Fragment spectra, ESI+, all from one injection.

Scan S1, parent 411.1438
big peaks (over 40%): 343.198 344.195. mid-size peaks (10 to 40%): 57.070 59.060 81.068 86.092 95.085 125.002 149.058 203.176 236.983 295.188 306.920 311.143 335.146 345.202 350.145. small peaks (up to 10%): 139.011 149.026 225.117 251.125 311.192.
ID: Small ions: 95.085 C7H11+, 59.060 C2H7N2+, 57.070 C4H9+. tR 13.6 min.

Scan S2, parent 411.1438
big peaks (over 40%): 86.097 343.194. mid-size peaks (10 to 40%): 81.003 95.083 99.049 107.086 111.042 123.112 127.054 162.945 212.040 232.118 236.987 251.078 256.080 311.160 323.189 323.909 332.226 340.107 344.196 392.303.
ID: Small ions: 127.054 C10H7+, 86.097 C5H12N+. Commonly read as 86.097 (leucine or isoleucine immonium), though other structures fit. tR 13.2 min.

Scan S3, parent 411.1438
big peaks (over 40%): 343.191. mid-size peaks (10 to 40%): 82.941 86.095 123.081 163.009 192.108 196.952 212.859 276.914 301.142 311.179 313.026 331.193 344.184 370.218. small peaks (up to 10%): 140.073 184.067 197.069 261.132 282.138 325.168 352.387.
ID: Small ions: 123.081 C8H11O+. tR 13.7 min.

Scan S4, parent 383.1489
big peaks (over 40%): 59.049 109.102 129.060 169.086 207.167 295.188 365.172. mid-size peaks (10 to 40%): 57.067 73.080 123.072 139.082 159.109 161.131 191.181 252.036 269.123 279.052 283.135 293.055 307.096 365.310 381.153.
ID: Main product ions: 169.086 C9H13O3+, 109.102 C8H13+, 59.049 C3H7O+. Best ion formula, uncertain: C22H23O6+. tR 13.8 min.

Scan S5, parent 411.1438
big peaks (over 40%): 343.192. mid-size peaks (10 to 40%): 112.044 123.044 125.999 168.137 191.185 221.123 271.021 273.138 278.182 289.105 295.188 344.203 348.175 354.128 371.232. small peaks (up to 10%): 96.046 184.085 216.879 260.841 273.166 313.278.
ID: Small ions: 123.044 C7H7O2+. tR 12.9 min.

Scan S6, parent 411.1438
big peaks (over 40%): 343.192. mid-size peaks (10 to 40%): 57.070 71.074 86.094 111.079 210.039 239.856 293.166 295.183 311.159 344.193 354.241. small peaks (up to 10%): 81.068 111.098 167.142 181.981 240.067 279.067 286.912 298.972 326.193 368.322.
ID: Small ions: 57.070 C4H9+. tR 13.3 min.

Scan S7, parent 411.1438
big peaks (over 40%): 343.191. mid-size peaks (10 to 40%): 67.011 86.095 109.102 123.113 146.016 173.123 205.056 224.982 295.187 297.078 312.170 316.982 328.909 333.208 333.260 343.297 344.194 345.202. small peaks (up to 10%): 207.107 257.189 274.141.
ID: Small ions: 109.102 C8H13+, 86.095 C5H12N+. Commonly read as 86.095 (leucine or isoleucine immonium), though other structures fit. tR 13.3 min.

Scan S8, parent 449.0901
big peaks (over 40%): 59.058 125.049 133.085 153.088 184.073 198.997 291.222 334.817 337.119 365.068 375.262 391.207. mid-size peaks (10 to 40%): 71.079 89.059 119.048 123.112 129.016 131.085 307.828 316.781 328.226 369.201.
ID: Small ions: 131.085 C10H11+, 89.059 C4H9O2+. Commonly read as 89.059 (polyethylene glycol unit), though other structures fit. tR 12.6 min.

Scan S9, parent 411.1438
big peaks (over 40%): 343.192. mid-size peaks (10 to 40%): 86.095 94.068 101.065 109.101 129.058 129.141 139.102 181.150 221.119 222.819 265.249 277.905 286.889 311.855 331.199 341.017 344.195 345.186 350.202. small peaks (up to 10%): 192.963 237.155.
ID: Small ions: 109.101 C8H13+. tR 13.2 min.

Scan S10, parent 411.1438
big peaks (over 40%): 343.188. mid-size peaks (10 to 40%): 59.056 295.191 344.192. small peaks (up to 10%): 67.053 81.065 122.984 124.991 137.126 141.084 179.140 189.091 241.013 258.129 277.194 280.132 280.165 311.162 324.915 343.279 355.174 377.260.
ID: Main product ions: 311.162 C20H23O3+, 189.091 C12H13O2+. Best ion formula, uncertain: C23H23O7+. Much of the strong signal is not assigned to this ion. tR 12.7 min.

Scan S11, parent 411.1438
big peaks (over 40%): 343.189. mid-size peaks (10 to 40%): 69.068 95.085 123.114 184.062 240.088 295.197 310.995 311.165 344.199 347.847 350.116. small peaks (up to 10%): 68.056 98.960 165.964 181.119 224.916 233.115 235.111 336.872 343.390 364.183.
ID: Small ions: 95.085 C7H11+. tR 12.9 min.

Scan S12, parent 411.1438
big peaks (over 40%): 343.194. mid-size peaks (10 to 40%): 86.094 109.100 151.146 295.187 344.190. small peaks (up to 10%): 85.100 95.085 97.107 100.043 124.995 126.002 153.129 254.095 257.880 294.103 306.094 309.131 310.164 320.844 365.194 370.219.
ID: Small ions: 109.100 C8H13+, 95.085 C7H11+, 85.100 C6H13+. tR 13.6 min.

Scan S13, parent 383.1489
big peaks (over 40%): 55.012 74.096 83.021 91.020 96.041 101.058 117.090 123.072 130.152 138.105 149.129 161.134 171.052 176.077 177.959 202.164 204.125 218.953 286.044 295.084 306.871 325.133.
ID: Best ion formula, uncertain: C22H23O6+. A better scan would help confirm this. Much of the strong signal is not assigned to this ion. tR 13.6 min.

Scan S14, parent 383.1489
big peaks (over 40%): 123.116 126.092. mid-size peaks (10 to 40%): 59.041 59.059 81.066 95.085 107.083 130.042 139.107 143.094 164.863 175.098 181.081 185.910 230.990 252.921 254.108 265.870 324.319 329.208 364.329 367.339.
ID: Small ions: 123.116 C9H15+, 95.085 C7H11+. tR 12.6 min.

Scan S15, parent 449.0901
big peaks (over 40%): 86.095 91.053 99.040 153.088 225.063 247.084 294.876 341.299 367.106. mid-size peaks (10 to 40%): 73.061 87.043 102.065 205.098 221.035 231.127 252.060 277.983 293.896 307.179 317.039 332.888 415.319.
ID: Small ions: 91.053 C7H7+, 87.043 C4H7O2+. Commonly read as 91.053 (benzyl or tropylium), though other structures fit. tR 13.2 min.

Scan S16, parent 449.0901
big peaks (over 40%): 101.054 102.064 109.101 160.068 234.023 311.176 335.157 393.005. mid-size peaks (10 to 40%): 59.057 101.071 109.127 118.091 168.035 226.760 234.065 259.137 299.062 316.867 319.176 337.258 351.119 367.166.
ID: Small ions: 109.101 C8H13+, 101.071 C4H9N2O+. tR 13.9 min.

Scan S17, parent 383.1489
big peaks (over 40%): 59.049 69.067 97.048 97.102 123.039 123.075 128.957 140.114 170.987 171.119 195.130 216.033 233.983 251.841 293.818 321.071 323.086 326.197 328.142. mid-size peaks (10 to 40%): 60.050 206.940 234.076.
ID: Best ion formula, uncertain: C22H23O6+. A better scan would help confirm this. Much of the strong signal is not assigned to this ion. tR 13.7 min.

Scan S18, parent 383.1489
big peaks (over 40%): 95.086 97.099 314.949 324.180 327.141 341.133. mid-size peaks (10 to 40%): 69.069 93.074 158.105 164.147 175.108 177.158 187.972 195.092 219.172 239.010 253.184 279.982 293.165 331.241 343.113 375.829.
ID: Small ions: 95.086 C7H11+, 69.069 C5H9+. tR 13.0 min.

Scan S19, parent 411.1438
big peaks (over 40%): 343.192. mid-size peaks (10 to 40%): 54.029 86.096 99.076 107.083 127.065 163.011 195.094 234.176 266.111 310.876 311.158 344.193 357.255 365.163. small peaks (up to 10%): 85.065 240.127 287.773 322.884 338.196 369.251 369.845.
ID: Small ions: 86.096 C5H12N+, 85.065 C5H9O+. Commonly read as 86.096 (leucine or isoleucine immonium), though other structures fit. tR 12.8 min.

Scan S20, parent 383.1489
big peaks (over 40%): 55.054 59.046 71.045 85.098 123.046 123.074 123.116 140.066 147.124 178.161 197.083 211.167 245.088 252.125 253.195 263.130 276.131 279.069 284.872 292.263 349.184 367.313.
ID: Best ion formula, uncertain: C22H23O6+. A better scan would help confirm this. Much of the strong signal is not assigned to this ion. tR 13.7 min.

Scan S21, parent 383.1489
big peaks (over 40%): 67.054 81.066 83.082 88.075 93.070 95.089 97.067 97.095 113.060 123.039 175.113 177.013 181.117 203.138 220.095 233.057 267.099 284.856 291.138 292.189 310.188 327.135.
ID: Best ion formula, uncertain: C22H23O6+. A better scan would help confirm this. tR 13.8 min.

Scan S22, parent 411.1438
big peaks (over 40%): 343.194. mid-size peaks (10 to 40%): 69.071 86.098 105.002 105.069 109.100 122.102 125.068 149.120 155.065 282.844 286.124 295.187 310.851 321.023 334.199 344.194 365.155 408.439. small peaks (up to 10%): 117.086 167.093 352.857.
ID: Small ions: 105.069 C8H9+. tR 13.8 min.

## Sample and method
Organism: Homo sapiens
MS platform: 6520 Quadrupole Time-of-Flight LC/MS
Preparation in this study: Curcumin incubated with human liver microsomes in vitro; analysed by LC-QTOF MS on an Agilent 6520.
Study design: In vitro metabolism of curcumin by human liver microsomes, analysed by LC-MS to detect curcumin metabolites.
Setting: in vitro incubation
Treatment: curcumin
Material: human liver microsomes
Project: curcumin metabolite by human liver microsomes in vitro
